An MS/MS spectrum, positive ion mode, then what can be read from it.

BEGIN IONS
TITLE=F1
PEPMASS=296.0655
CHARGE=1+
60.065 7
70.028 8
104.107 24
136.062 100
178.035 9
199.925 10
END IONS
The ion is C8H20KNO6P+. Another ion of the same compound would help confirm this. Elutes at 423 s. Collision energy 35.

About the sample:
Species: Mus musculus
Instrument: Thermo Q Exactive Orbitrap
Treatment: 13C-glucose infusion of dam for 3 hours
Health: normal pregnancy (euglycemic)
Time: embryonic day 10
Genotype: wild type dam
Material: fetal brain
Run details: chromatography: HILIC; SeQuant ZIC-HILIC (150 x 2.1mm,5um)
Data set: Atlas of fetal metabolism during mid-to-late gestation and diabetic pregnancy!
